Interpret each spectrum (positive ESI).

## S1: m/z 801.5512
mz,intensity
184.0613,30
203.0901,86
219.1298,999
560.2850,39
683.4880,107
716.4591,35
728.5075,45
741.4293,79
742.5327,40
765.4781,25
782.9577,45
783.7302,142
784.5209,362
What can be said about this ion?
Tentative composition C48H73N4O6+. This scan alone may not settle the call. Much of the strong signal is not assigned to this ion. Retention 14.5 min.

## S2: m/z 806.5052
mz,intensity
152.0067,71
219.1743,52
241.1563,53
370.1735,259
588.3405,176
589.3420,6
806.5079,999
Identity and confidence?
[M+Na]+ of C48H69N3O6; a weak lead is CC(C)Cc1cc(Cn2c(=O)n(Cc3cc(CC(C)C)c(O)c(C(C)(C)C)c3)c(=O)n(Cc3cc(CC(C)C)c(O)c(C(C)(C)C)c3)c2=O)cc(C(C)(C)C)c1O or something close to it. Likely class: Benzene and substituted derivatives. Retention 14.3 min.
Assigned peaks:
152.0067 C3H3N3NaO3+
219.1743 C15H23O+
241.1563 C15H22NaO+
370.1735 C18H25N3NaO4+
806.5079 precursor
Candidates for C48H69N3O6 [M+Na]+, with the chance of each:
Irganox 3114, CC(C)(C)c1cc(Cn2c(=O)n(Cc3cc(C(C)(C)C)c(O)c(C(C)(C)C)c3)c(=O)n(Cc3cc(C(C)(C)C)c(O)c(C(C)(C)C)c3)c2=O)cc(C(C)(C)C)c1O, p=0.30
CC(C)Cc1cc(Cn2c(=O)n(Cc3cc(CC(C)C)c(O)c(C(C)(C)C)c3)c(=O)n(Cc3cc(CC(C)C)c(O)c(C(C)(C)C)c3)c2=O)cc(C(C)(C)C)c1O, p=0.03
something else, p=0.67

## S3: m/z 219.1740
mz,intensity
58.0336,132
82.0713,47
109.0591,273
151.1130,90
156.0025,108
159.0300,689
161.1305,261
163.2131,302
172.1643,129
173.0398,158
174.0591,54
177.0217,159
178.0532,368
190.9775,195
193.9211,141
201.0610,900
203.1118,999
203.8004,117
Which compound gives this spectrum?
Tentative composition C15H23O+. This scan alone may not settle the call. Much of the strong signal is not assigned to this ion. Retention 14.5 min.

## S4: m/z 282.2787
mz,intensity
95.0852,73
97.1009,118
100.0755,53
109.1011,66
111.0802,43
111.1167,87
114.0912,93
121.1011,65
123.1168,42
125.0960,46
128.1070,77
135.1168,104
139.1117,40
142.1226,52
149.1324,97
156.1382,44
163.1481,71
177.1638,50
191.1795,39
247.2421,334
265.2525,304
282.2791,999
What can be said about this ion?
A weak lead: FA 18:1 amide, C18H35NO, [M+H]+. Retention 14.7 min.
Assigned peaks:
95.0852 C7H11+
97.1009 C7H13+
100.0755 C5H10NO+
109.1011 C8H13+
111.0802 C7H11O+
111.1167 C8H15+
114.0912 C6H12NO+
121.1011 C9H13+
123.1168 C9H15+
125.0960 C8H13O+
128.1070 C7H14NO+
135.1168 C10H15+
139.1117 C9H15O+
142.1226 C8H16NO+
149.1324 C11H17+
156.1382 C9H18NO+
247.2421 C18H31+ loss of H2O + NH3
265.2525 C18H33O+ loss of NH3
282.2791 precursor

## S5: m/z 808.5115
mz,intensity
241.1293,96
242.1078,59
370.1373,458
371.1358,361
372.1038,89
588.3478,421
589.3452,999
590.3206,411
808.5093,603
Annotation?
Tentative composition C48H69N3NaO6+. The selected precursor is its M+2 isotope peak. Retention 14.4 min.

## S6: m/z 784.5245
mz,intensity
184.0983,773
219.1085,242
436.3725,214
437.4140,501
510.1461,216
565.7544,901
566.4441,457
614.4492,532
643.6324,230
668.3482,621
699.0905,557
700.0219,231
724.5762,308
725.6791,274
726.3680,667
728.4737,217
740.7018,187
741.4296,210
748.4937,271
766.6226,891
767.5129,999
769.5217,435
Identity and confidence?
Tentative composition C48H70N3O6+. This ion alone may not settle the call. Much of the strong signal is not assigned to this ion. Retention 14.3 min.

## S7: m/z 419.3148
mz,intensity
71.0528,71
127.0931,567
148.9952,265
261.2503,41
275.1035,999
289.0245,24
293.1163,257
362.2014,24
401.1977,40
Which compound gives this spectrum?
Tentative composition C26H43O4+. This scan alone may not settle the call. Much of the strong signal is not assigned to this ion. Retention 13.9 min.

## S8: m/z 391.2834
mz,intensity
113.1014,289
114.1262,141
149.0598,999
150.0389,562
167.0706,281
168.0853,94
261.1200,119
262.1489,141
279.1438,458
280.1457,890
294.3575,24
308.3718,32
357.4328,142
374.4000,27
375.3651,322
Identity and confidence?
Tentative composition C24H39O4+. Much of the strong signal is not assigned to this ion. Retention 15.0 min.

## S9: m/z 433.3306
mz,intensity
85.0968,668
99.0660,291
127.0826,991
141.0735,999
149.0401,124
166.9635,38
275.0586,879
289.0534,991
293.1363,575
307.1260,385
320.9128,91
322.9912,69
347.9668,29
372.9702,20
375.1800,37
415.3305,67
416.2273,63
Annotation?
Tentative composition C27H45O4+. This scan alone may not settle the call. Much of the strong signal is not assigned to this ion. Retention 14.0 min.

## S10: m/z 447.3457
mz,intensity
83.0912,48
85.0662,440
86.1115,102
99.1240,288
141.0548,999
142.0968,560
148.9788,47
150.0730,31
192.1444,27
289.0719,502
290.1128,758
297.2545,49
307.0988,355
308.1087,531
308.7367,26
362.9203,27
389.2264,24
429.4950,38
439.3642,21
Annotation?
Tentative composition C28H47O4+. Much of the strong signal is not assigned to this ion. Retention 14.9 min.

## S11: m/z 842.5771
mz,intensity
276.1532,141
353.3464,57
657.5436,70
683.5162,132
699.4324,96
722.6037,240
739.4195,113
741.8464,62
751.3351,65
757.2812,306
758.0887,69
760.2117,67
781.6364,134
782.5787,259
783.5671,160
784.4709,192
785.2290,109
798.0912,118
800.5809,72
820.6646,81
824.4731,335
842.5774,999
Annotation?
Tentative composition C50H76N5O6+. This ion alone may not settle the call. Retention 14.5 min.

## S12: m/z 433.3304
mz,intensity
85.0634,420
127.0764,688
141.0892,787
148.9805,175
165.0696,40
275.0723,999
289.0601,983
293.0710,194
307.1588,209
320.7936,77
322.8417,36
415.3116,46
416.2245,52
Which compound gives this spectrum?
Tentative composition C27H45O4+. This scan alone may not settle the call. Much of the strong signal is not assigned to this ion. Retention 14.6 min.

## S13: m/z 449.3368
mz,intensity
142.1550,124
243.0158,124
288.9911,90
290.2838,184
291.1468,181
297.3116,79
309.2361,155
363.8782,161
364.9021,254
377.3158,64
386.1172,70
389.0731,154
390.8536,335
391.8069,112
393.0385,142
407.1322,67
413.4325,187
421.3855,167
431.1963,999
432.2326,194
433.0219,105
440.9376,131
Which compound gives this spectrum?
Tentative composition C26H45N2O4+. This scan alone may not settle the call. Much of the strong signal is not assigned to this ion. Retention 13.0 min.

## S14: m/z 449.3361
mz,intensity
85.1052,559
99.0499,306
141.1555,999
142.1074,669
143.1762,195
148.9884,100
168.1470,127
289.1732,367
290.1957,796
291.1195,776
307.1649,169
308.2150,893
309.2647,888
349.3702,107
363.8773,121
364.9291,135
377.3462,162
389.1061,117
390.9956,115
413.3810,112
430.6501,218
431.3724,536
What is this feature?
Tentative composition C26H45N2O4+. This scan alone may not settle the call. Much of the strong signal is not assigned to this ion. Retention 14.7 min.

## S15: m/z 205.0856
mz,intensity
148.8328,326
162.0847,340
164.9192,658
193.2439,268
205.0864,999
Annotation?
Tentative composition C12H13O3+. Retention 14.4 min.

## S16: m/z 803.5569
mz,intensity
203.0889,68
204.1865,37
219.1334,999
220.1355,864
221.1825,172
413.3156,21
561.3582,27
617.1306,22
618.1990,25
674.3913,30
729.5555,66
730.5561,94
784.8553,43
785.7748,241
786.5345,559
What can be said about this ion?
Tentative composition C48H73N4O6+. The selected precursor is its M+2 isotope peak. Retention 14.3 min.

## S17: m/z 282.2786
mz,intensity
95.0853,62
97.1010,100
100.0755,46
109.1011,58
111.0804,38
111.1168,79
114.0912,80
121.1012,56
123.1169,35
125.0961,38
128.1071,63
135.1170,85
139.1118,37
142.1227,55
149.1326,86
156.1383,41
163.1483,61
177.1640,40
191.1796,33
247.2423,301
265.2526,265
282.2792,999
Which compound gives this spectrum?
A weak lead: FA 18:1 amide, C18H35NO, [M+H]+. Retention 13.3 min.
Assigned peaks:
95.0853 C7H11+
97.1010 C7H13+
100.0755 C5H10NO+
109.1011 C8H13+
111.0804 C7H11O+
111.1168 C8H15+
114.0912 C6H12NO+
121.1012 C9H13+
123.1169 C9H15+
125.0961 C8H13O+
128.1071 C7H14NO+
135.1170 C10H15+
139.1118 C9H15O+
142.1227 C8H16NO+
149.1326 C11H17+
156.1383 C9H18NO+
247.2423 C18H31+ loss of H2O + NH3
265.2526 C18H33O+ loss of NH3
282.2792 precursor

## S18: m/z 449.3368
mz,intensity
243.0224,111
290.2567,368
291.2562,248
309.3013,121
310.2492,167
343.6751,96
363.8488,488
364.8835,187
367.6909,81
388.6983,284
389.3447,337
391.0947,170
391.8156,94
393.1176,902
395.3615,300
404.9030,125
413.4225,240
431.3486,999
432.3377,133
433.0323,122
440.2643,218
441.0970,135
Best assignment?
Tentative composition C26H45N2O4+. This scan alone may not settle the call. Much of the strong signal is not assigned to this ion. Retention 13.3 min.

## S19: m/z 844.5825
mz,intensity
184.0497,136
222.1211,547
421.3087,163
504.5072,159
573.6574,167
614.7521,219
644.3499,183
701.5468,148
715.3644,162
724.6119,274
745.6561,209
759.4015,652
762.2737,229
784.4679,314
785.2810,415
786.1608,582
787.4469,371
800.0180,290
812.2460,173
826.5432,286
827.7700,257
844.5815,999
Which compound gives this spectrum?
Tentative composition C49H83NO8P+. This scan alone may not settle the call. Retention 14.3 min.

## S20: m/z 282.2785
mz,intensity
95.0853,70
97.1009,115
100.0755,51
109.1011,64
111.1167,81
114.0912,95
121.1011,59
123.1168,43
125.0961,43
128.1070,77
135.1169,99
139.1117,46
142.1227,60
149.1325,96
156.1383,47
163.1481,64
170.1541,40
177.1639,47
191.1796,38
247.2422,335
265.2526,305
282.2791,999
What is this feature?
A weak lead: FA 18:1 amide, C18H35NO, [M+H]+. Retention 15.1 min.
Assigned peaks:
95.0853 C7H11+
97.1009 C7H13+
100.0755 C5H10NO+
109.1011 C8H13+
111.1167 C8H15+
114.0912 C6H12NO+
121.1011 C9H13+
123.1168 C9H15+
125.0961 C8H13O+
128.1070 C7H14NO+
135.1169 C10H15+
139.1117 C9H15O+
142.1227 C8H16NO+
149.1325 C11H17+
156.1383 C9H18NO+
170.1541 C10H20NO+
247.2422 C18H31+ loss of H2O + NH3
265.2526 C18H33O+ loss of NH3
282.2791 precursor

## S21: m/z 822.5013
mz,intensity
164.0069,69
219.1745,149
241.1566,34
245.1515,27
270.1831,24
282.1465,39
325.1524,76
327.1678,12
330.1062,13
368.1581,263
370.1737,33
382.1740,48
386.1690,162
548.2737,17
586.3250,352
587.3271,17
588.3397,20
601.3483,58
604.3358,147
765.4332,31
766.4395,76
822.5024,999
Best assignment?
Ion C48H69N3NaO7+, likely [M+Na]+ of C48H69N3O7; structure open. Retention 13.5 min.
Assigned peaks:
164.0069 C4H3N3NaO3+
219.1745 C15H23O+
241.1566 C15H22NaO+
245.1515 C14H22NaO2+
270.1831 C16H25NNaO+
282.1465 C16H21NNaO2+
325.1524 C17H22N2NaO3+
368.1581 C18H23N3NaO4+
370.1737 C18H25N3NaO4+
588.3397 C33H47N3NaO5+
601.3483 C36H50NaO6+
766.4395 C44H61N3NaO7+ loss of C4H8
822.5024 precursor
Candidates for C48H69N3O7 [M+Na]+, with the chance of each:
CC(C)(C)c1cc(Cn2c(=O)n(Cc3cc(C(C)(C)C)c(O)c(C(C)(C)C)c3)c(=O)n(Cc3cc(C(C)(C)C)c(O)c(C(C)(C)CO)c3)c2=O)cc(C(C)(C)C)c1O (in silico), p=0.07
CC(C)(C)c1cc(Cn2c(=O)n(Cc3cc(C(C)(C)C)c(O)c(C(C)(C)C)c3)c(=O)n(C(O)c3cc(C(C)(C)C)c(O)c(C(C)(C)C)c3)c2=O)cc(C(C)(C)C)c1O (in silico), p=0.04
CC(C)(C)c1cc(Cn2c(=O)n(Cc3cc(C(C)(C)C)c(O)c(C(C)(C)C)c3)c(=O)n(Cc3cc(C(C)(C)C)c(O)c(C(C)(C)C)c3O)c2=O)cc(C(C)(C)C)c1O (in silico), p=0.04
something else, p=0.85

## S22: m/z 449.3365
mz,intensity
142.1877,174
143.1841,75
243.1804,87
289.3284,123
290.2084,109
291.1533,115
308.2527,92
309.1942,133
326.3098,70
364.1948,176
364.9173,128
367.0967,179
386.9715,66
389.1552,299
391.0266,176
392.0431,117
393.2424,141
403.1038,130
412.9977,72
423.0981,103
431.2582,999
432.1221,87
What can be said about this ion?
Tentative composition C26H45N2O4+. This scan alone may not settle the call. Much of the strong signal is not assigned to this ion. Retention 13.8 min.

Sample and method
Organism or sample type: Homo sapiens
Sample: method: LC-MS positive mode, Orbitrap Velos, CSH column; extract: modified Folch chloroform/methanol; material: plasma
Study: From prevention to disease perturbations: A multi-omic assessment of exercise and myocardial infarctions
